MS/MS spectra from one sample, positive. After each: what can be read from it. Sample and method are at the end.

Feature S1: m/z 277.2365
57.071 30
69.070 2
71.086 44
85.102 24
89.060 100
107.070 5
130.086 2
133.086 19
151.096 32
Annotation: Tentatively 2-[2-(2-nonoxyethoxy)ethoxy]ethanol, CCCCCCCCCOCCOCCOCCO (C15H32O4, [M+H]+). Likely class: Organooxygen compounds. Confidence 0.64. RT 4.0 min.
Annotated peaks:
- m/z 57.071 C4H9+
- m/z 71.086 C5H11+
- m/z 85.102 C6H13+ (loss of C9H20O4)
- m/z 107.070 C4H11O3+ (loss of C11H22O)
- m/z 151.096 C6H15O4+ (loss of C9H18)
Chance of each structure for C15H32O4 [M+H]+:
- 2-[2-(2-nonoxyethoxy)ethoxy]ethanol, CCCCCCCCCOCCOCCOCCO: 0.64
- something else: 0.36

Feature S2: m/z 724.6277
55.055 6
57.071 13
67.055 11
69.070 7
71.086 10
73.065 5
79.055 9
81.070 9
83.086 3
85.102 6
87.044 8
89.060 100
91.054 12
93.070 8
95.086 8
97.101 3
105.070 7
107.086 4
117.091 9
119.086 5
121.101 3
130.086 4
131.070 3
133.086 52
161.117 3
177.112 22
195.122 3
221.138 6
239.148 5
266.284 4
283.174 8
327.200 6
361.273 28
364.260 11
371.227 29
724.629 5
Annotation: By mass alone: 119.086 C9H11+, 117.091 C6H13O2+, 105.070 C8H9+, 95.086 C7H11+, 93.070 C7H9+, 91.054 C7H7+, 89.060 C4H9O2+, 87.044 C4H7O2+, 85.102 C6H13+, 81.070 C6H9+, 79.055 C6H7+, 73.065 C4H9O+, 71.086 C5H11+, 69.070 C5H9+, 67.055 C5H7+, 57.071 C4H9+, 55.055 C4H7+. Possible markers: 89.060 (polyethylene glycol unit). RT 4.1 min.

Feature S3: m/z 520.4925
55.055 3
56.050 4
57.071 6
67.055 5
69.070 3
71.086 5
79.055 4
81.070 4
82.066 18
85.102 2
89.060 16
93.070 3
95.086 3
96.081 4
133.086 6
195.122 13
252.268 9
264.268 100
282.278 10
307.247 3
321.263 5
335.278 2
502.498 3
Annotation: The ion is C30H66NO5+. This scan alone may not settle the call. Confidence 0.93. RT 4.0 min.
Annotated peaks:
- m/z 57.071 C4H9+
- m/z 67.055 C5H7+
- m/z 71.086 C5H11+
- m/z 195.122 C8H19O5+
- m/z 252.268 C17H34N+
- m/z 264.268 C18H34N+
- m/z 282.278 C18H36NO+
- m/z 321.263 C17H37O5+ (loss of C13H29N)

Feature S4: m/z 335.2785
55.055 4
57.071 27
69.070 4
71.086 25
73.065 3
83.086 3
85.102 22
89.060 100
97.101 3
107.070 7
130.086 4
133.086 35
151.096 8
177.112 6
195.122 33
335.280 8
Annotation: Tentatively 2-[2-[2-(2-decoxyethoxy)ethoxy]ethoxy]ethanol, CCCCCCCCCCOCCOCCOCCOCCO or a related isomer (C18H38O5, [M+H]+). Likely class: Organooxygen compounds. Confidence 0.70. RT 4.0 min.
Annotated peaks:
- m/z 57.071 C4H9+
- m/z 69.070 C5H9+
- m/z 71.086 C5H11+
- m/z 85.102 C6H13+
- m/z 107.070 C4H11O3+
- m/z 151.096 C6H15O4+ (loss of C12H24O)
- m/z 195.122 C8H19O5+ (loss of C10H20)
- m/z 335.280 precursor
Chance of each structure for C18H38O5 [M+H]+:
- 2-[2-[2-(2-decoxyethoxy)ethoxy]ethoxy]ethanol, CCCCCCCCCCOCCOCCOCCOCCO: 0.70
- something else: 0.30

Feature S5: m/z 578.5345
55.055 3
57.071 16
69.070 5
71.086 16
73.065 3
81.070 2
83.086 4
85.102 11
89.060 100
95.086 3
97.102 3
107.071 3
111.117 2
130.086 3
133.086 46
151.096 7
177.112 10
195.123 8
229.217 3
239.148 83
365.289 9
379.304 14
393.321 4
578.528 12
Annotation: C33H72NO6+; most likely C33H68O6 as [M+NH4]+. No structure assigned. Confidence 0.78. RT 4.0 min.
Annotated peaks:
- m/z 57.071 C4H9+
- m/z 69.070 C5H9+
- m/z 71.086 C5H11+
- m/z 85.102 C6H13+
- m/z 151.096 C6H15O4+
- m/z 195.123 C8H19O5+
- m/z 239.148 C10H23O6+
- m/z 365.289 C19H41O6+
- m/z 379.304 C20H43O6+ (loss of C13H29N)
- m/z 393.321 C21H45O6+ (loss of C12H27N)
Chance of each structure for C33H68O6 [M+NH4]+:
- CCCCCCCCCCCCCOCCOCCOCCOCCOCCOCCCCCCCCCC: 0.13
- CCCCCCCCCCCCCCCCCCCCCCCOCCOCCOCCOCCOCCO (in silico): 0.06
- something else: 0.81

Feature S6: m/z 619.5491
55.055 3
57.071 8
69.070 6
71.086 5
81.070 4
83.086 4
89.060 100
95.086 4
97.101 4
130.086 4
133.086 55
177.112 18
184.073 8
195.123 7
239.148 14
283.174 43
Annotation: Tentative composition C36H75O7+. Confidence 0.52. RT 4.1 min.
Annotated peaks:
- m/z 57.071 C4H9+
- m/z 69.070 C5H9+
- m/z 71.086 C5H11+
- m/z 83.086 C6H11+
- m/z 95.086 C7H11+
- m/z 195.123 C8H19O5+
- m/z 239.148 C10H23O6+
- m/z 283.174 C12H27O7+
Chance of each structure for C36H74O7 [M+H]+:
- CCCCCCCCCCCCCCCCCCCCCCCCOCCOCCOCCOCCOCCOCCO (in silico): 0.17
- something else: 0.83

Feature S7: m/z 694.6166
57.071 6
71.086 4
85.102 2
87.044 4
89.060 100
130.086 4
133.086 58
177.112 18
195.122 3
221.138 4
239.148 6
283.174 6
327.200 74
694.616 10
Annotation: By mass alone: 89.060 C4H9O2+, 57.071 C4H9+. Possible markers: 89.060 (polyethylene glycol unit). RT 4.1 min.

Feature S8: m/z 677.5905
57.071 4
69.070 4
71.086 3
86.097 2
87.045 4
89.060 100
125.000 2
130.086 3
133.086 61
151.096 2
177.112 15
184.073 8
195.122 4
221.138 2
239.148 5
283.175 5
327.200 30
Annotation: Formula candidates: C39H81O8+ (87% of fragment height). Top candidate: [M+H]+ of C39H80O8. If C39H81O8+: main product ions: 327.200 C14H31O8+, 283.175 C12H27O7+, 87.045 C4H7O2+. RT 4.1 min.

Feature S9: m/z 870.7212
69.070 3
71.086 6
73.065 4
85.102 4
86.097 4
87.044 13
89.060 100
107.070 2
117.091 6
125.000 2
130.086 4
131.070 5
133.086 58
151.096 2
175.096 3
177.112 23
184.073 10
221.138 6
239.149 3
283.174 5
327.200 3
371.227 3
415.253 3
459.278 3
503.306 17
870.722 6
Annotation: By mass alone: 117.091 C6H13O2+, 89.060 C4H9O2+, 87.044 C4H7O2+, 71.086 C5H11+. Possible markers: 89.060 (polyethylene glycol unit). RT 4.0 min.

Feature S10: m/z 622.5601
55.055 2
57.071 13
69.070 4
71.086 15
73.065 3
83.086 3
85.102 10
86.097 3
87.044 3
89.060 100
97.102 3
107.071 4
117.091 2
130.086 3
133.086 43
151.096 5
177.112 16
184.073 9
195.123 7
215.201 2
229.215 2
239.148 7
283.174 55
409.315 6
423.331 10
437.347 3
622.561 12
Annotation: Tentative composition C35H76NO7+. Confidence 0.68. RT 3.9 min.
Annotated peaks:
- m/z 57.071 C4H9+
- m/z 71.086 C5H11+
- m/z 85.102 C6H13+
- m/z 151.096 C6H15O4+
- m/z 195.123 C8H19O5+
- m/z 239.148 C10H23O6+
- m/z 283.174 C12H27O7+
- m/z 409.315 C21H45O7+
- m/z 423.331 C22H47O7+ (loss of C13H29N)
- m/z 622.561 precursor
Chance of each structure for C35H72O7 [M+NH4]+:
- CCCCCCCCCCCCCOCCOCCOCCOCCOCCOCCOCCCCCCCCCC: 0.15
- CCCCCCCCCCCCCCCCCCCCCCCOCCOCCOCCOCCOCCOCCO (in silico): 0.09
- something else: 0.76

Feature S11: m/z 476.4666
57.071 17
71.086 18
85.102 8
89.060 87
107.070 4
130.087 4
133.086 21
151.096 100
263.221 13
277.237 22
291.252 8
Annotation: Tentatively 2-[2-(2-docosoxyethoxy)ethoxy]ethanol, CCCCCCCCCCCCCCCCCCCCCCOCCOCCOCCO or a related isomer (C28H58O4, [M+NH4]+). Likely class: Organooxygen compounds. Confidence 0.66. RT 4.0 min.
Annotated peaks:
- m/z 57.071 C4H9+
- m/z 71.086 C5H11+
- m/z 85.102 C6H13+
- m/z 151.096 C6H15O4+
- m/z 277.237 C15H33O4+ (loss of C13H29N)
Chance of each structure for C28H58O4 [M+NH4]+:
- 2-[2-(2-docosoxyethoxy)ethoxy]ethanol, CCCCCCCCCCCCCCCCCCCCCCOCCOCCOCCO: 0.66
- 1-[2-[2-(2-undecoxyethoxy)ethoxy]ethoxy]undecane, CCCCCCCCCCCOCCOCCOCCOCCCCCCCCCCC: 0.04
- something else: 0.30

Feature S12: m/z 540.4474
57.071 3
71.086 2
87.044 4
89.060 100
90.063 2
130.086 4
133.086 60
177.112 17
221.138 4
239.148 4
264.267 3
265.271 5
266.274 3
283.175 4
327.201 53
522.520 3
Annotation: Tentatively CCCCCCCCCCCCCCOCCOCCOCCOCCOCCOCCOCCO or a related isomer (C28H58O8, [M+NH4]+). Likely class: Organooxygen compounds. Confidence 0.60. RT 3.9 min.
Annotated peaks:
- m/z 87.044 C4H7O2+
- m/z 327.201 C14H31O8+
Chance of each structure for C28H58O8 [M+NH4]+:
- CCCCCCCCCCCCCCOCCOCCOCCOCCOCCOCCOCCO: 0.60
- something else: 0.40

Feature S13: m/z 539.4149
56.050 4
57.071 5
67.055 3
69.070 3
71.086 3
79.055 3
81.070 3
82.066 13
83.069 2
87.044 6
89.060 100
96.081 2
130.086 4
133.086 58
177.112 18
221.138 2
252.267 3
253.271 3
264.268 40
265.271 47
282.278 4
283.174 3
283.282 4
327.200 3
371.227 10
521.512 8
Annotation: Tentatively Octaethylene glycol monododecyl ether, CCCCCCCCCCCCOCCOCCOCCOCCOCCOCCOCCOCCO or a related isomer (C28H58O9, [M+H]+). Confidence 0.51. RT 4.0 min.
Annotated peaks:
- m/z 57.071 C4H9+
- m/z 87.044 C4H7O2+
- m/z 89.060 C4H9O2+
- m/z 371.227 C16H35O9+ (loss of C12H24)
Chance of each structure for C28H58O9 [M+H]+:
- Octaethylene glycol monododecyl ether, CCCCCCCCCCCCOCCOCCOCCOCCOCCOCCOCCOCCO: 0.43
- something else: 0.57

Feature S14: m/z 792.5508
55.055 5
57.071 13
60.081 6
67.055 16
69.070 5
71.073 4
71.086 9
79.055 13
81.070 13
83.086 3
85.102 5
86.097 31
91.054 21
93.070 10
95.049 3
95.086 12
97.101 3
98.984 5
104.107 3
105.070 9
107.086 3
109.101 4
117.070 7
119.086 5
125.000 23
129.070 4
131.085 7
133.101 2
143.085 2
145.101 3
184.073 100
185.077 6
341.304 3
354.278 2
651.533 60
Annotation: Tentative composition C45H79NO8P+. Likely class: Glycerophospholipids. Confidence 0.85. RT 3.9 min.
Annotated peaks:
- m/z 55.055 C4H7+
- m/z 57.071 C4H9+
- m/z 60.081 C3H10N+
- m/z 67.055 C5H7+
- m/z 69.070 C5H9+
- m/z 71.086 C5H11+
- m/z 79.055 C6H7+
- m/z 81.070 C6H9+
- m/z 85.102 C6H13+
- m/z 86.097 C5H12N+
- m/z 91.054 C7H7+
- m/z 93.070 C7H9+
- m/z 95.086 C7H11+
- m/z 98.984 H4O4P+
- m/z 105.070 C8H9+
- m/z 109.101 C8H13+
- m/z 117.070 C9H9+
- m/z 119.086 C9H11+
- m/z 125.000 C2H6O4P+
- m/z 131.085 C10H11+
- m/z 184.073 C5H15NO4P+

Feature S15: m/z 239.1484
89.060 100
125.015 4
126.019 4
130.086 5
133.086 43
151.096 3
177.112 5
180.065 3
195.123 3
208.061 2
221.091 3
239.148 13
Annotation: Tentatively pentaethylene glycol, OCCOCCOCCOCCOCCO (C10H22O6, [M+H]+). Likely class: Organooxygen compounds. Confidence 0.54. RT 3.9 min.
Annotated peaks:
- m/z 89.060 C4H9O2+ (loss of C6H14O4)
- m/z 239.148 precursor
Chance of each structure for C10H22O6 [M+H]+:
- pentaethylene glycol, OCCOCCOCCOCCOCCO: 0.54
- something else: 0.46

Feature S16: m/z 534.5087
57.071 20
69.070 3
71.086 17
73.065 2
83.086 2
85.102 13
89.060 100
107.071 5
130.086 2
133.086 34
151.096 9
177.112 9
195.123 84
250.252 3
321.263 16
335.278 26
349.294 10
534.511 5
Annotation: C31H68NO5+; most likely C31H64O5 as [M+NH4]+. No structure assigned. Likely class: Organooxygen compounds. Confidence 0.84. RT 4.0 min.
Annotated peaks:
- m/z 57.071 C4H9+
- m/z 71.086 C5H11+
- m/z 85.102 C6H13+
- m/z 107.071 C4H11O3+
- m/z 151.096 C6H15O4+
- m/z 195.123 C8H19O5+
- m/z 321.263 C17H37O5+
- m/z 335.278 C18H39O5+ (loss of C13H29N)
- m/z 349.294 C19H41O5+ (loss of C12H27N)
- m/z 534.511 precursor
Chance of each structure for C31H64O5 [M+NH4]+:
- CCCCCCCCCCCCCCCCCCCCCCCOCCOCCOCCOCCO (in silico): 0.15
- 1-[2-[2-[2-(2-decoxyethoxy)ethoxy]ethoxy]ethoxy]tridecane, CCCCCCCCCCCCCOCCOCCOCCOCCOCCCCCCCCCC: 0.06
- CCCCCCCCCCCCOCCOCCOCCOCCOCCCCCCCCCCC (in silico): 0.03
- something else: 0.76

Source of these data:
MS platform: q-exactive plus
Sample: run type: pooled QC
Project: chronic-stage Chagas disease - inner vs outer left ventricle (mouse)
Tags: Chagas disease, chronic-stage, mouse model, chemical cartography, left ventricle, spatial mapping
